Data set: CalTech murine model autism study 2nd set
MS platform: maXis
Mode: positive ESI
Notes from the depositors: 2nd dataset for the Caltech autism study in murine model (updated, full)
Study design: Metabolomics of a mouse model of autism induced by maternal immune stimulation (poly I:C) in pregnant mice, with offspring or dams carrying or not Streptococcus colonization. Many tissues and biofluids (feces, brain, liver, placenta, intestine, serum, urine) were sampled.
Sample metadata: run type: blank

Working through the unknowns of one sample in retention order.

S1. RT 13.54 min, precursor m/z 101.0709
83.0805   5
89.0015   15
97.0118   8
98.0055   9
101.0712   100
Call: Tentative composition C4H9N2O+.

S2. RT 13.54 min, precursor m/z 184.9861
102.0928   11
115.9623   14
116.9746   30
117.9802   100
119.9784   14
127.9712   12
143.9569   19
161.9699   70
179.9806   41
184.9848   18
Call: Likely inorganic or metal-containing ion.

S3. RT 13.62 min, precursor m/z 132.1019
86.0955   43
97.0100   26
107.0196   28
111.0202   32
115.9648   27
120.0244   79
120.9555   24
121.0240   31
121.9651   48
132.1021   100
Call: Ion C6H14NO2+, likely [M+H]+ of C6H13NO2; structure open. Much of the strong signal is not assigned to this ion.

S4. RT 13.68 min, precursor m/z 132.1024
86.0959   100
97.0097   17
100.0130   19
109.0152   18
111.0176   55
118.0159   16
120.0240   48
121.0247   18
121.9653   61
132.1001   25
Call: Ion C6H14NO2+, likely [M+H]+ of C6H13NO2; structure open. Much of the strong signal is not assigned to this ion.

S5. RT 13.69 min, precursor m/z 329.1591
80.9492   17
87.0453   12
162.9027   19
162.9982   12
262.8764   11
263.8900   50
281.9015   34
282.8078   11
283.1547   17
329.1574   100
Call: Mass differences fit CH2O2 to 283.1547.

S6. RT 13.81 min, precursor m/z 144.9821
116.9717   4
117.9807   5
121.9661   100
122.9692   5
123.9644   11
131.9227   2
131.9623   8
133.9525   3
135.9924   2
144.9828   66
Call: Likely inorganic or metal-containing ion.

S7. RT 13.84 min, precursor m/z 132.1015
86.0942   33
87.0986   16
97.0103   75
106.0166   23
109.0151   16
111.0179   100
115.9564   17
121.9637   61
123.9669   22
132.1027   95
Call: Composition C6H14NO2+; not identified further. This scan alone may not settle the call. Much of the strong signal is not assigned to this ion.

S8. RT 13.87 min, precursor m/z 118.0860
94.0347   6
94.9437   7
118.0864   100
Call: Tentative composition C5H12NO2+.

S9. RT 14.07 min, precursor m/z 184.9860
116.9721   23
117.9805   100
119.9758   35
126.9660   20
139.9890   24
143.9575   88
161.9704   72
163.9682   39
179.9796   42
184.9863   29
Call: Likely inorganic or metal-containing ion.

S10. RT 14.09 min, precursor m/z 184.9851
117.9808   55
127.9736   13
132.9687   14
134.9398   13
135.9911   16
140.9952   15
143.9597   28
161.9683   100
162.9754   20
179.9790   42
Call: Likely inorganic or metal-containing ion.

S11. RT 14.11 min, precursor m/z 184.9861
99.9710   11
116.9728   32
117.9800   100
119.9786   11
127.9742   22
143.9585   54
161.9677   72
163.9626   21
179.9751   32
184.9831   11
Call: Likely inorganic or metal-containing ion.

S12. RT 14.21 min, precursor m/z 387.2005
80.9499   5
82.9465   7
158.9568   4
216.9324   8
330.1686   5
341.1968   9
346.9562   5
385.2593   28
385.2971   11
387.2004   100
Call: Mass differences fit CH2O2 to 341.1968.

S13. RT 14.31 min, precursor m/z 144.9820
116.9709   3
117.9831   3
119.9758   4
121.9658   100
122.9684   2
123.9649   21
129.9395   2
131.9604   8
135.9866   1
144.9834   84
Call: Likely inorganic or metal-containing ion.

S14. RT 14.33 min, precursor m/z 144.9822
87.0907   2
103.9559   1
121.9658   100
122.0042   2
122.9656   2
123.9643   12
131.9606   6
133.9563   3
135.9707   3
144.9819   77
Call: Likely inorganic or metal-containing ion.

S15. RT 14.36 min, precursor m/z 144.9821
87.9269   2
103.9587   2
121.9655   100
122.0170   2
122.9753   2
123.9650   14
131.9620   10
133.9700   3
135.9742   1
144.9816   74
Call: Likely inorganic or metal-containing ion.

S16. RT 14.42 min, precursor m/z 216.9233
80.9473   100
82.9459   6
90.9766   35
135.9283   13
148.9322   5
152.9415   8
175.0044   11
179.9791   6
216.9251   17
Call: Probably not a sample metabolite as such: salt cluster ion, C2O2ClF3Na3+.

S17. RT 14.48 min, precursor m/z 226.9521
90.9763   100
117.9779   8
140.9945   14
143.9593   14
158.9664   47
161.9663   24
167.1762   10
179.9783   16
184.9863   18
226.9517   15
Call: Likely inorganic or metal-containing ion.

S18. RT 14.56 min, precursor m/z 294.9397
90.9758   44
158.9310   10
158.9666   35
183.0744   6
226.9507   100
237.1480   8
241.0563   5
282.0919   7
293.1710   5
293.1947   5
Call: Probably not a sample metabolite as such: salt cluster ion, C4O4F6Na3+.

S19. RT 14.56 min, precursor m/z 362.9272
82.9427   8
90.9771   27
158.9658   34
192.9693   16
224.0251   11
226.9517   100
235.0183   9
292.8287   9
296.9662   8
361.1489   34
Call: Likely inorganic or metal-containing ion.

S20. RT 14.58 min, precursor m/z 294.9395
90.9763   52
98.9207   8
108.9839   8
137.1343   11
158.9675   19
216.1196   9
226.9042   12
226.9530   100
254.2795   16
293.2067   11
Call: Likely inorganic or metal-containing ion.

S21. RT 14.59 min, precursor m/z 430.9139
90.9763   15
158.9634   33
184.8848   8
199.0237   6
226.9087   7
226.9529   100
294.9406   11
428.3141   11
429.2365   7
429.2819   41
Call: Likely inorganic or metal-containing ion.

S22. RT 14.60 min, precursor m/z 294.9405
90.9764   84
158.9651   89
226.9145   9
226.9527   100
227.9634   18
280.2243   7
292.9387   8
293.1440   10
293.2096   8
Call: Probably not a sample metabolite as such: salt cluster ion, C4O4F6Na3+.

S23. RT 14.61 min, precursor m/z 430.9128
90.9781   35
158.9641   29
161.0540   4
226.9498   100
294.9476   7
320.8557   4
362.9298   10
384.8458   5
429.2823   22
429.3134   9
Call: Likely inorganic or metal-containing ion.

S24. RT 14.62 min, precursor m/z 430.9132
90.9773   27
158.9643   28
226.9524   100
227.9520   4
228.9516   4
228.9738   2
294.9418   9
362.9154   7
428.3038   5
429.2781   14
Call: Likely inorganic or metal-containing ion.

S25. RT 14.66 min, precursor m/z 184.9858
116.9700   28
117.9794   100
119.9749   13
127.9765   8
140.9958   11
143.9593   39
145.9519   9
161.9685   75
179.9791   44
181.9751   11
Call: Likely inorganic or metal-containing ion.

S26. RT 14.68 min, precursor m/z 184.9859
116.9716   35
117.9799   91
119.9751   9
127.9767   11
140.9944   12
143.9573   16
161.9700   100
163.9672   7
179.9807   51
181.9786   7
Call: Likely inorganic or metal-containing ion.

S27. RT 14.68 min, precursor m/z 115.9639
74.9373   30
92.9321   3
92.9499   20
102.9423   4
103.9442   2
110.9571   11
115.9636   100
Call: Likely inorganic or metal-containing ion.

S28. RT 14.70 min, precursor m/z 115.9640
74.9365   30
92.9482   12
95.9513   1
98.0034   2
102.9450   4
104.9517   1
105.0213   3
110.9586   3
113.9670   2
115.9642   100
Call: Likely inorganic or metal-containing ion.

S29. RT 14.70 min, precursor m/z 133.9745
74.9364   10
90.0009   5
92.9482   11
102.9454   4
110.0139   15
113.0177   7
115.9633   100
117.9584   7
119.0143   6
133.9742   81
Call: Likely inorganic or metal-containing ion.

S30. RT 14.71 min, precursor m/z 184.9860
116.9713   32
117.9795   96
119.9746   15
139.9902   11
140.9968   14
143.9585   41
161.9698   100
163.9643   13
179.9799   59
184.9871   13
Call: Likely inorganic or metal-containing ion.
